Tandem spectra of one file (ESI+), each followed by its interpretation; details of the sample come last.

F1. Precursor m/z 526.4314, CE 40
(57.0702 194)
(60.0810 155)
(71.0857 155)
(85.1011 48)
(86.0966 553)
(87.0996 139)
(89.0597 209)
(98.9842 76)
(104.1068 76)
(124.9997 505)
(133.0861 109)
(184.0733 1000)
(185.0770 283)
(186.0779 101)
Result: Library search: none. No confident formula. RT = 864 s

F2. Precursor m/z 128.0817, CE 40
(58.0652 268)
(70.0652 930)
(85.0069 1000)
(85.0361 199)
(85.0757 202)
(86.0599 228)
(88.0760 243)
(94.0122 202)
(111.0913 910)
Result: Tentative composition C5H10N3O+. This spectrum alone may not be enough to confirm it. Some main peaks are unassigned, so the spectrum may be mixed. RT = 878 s

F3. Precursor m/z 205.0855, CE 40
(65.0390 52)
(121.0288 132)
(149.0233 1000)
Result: [M+H-H2O]+ of C12H14O4, probably Monobutyl phthalate, CCCCOC(=O)c1ccccc1C(=O)O. Class: Benzene and substituted derivatives. (p = 0.82). RT = 885 s.
Fragment ions: 65.0390 = C5H5+; 121.0288 = C7H5O2+ loss of C5H8O; 149.0233 = C8H5O3+ loss of C4H8
Possible structures for C12H14O4 [M+H-H2O]+ (probability): Monobutyl phthalate, CCCCOC(=O)c1ccccc1C(=O)O, p=82%; other, p=18%

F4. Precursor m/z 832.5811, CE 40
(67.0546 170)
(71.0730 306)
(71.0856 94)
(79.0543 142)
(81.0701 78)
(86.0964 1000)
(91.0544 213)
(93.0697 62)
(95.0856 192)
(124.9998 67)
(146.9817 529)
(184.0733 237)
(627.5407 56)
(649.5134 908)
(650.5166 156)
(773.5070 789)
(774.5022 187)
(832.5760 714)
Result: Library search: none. No confident formula. Losses from the precursor: C3H9N to 773.5070. RT = 873 s

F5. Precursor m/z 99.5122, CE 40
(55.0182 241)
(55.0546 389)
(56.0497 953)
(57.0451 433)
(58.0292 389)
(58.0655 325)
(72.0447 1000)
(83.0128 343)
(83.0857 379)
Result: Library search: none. No confident formula. RT = 879 s

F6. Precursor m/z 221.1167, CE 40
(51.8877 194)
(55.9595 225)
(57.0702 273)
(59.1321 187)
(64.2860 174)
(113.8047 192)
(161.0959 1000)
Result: The ion is C13H17O3+. (p = 0.98). RT = 856 s.
Fragment ions: 57.0702 = C4H9+; 161.0959 = C11H13O+ loss of C2H4O2

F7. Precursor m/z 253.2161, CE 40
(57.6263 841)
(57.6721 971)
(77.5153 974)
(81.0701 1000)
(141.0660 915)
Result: The ion is C16H29O2+. This scan alone may not settle the call. Some main peaks are unassigned, so the spectrum may be mixed. RT = 844 s

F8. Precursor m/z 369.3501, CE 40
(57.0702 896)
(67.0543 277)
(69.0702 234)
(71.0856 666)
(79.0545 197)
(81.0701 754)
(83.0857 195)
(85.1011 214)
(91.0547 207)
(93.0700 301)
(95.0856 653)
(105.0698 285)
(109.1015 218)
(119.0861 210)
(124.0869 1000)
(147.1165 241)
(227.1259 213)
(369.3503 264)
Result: Tentative composition C27H45+. (p = 0.76). RT = 867 s.
Fragment ions: 57.0702 = C4H9+; 67.0543 = C5H7+; 69.0702 = C5H9+; 71.0856 = C5H11+; 79.0545 = C6H7+; 81.0701 = C6H9+; 83.0857 = C6H11+; 85.1011 = C6H13+; 91.0547 = C7H7+; 93.0700 = C7H9+; 95.0856 = C7H11+; 105.0698 = C8H9+; 109.1015 = C8H13+; 119.0861 = C9H11+; 147.1165 = C11H15+; 369.3503 = precursor

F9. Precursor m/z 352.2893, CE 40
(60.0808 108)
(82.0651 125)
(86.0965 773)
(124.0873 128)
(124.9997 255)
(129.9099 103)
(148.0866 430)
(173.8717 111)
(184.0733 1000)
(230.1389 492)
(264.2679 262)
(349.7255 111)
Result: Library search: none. No confident formula. RT = 855 s

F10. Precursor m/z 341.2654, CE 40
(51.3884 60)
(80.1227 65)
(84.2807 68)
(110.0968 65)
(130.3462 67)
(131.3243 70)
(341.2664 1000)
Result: The ion is C18H38NaO4+. Another ion of the same compound would help confirm this. RT = 890 s

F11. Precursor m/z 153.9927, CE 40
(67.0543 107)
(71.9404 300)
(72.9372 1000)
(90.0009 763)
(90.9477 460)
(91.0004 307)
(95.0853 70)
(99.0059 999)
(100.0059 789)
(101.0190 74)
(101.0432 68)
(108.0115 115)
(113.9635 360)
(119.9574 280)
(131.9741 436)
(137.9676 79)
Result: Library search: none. No confident formula. RT = 838 s

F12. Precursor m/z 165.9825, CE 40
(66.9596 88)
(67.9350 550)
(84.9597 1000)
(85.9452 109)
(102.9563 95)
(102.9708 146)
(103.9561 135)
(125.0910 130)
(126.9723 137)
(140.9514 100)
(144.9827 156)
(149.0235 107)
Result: Likely inorganic or metal-containing ion. (p = 0.80) The spectrum may be mixed. RT = 871 s

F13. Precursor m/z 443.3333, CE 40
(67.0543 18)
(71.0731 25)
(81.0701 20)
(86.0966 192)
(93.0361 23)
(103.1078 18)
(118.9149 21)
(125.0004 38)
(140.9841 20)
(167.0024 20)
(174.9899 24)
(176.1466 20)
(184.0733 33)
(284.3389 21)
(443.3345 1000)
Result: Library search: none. No confident formula. RT = 884 s

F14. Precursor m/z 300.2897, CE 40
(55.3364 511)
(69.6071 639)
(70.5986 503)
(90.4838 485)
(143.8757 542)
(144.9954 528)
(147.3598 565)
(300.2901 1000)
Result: Tentative composition C18H38NO2+. This scan alone may not settle the call. Some main peaks are unassigned, so the spectrum may be mixed. RT = 854 s

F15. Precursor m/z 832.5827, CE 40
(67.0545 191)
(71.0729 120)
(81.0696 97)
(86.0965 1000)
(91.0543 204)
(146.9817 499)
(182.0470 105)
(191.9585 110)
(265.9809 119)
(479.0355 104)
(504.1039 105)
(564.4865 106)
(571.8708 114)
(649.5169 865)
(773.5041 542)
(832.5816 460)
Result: Tentative composition C46H84NNaO8P+. Class: Glycerophospholipids. (p = 0.72). RT = 829 s.
Fragment ions: 67.0545 = C5H7+; 81.0696 = C6H9+; 86.0965 = C5H12N+; 91.0543 = C7H7+; 146.9817 = C2H5NaO4P+; 832.5816 = precursor

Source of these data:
Species: Canis lupus familiaris
Acquired on: Thermo Q Exactive Orbitrap
Material: serum
Sample: chromatography: Reversed phase; ACE Excel 2 C18-PFP (100 x 2.1mm, 2um)
Study: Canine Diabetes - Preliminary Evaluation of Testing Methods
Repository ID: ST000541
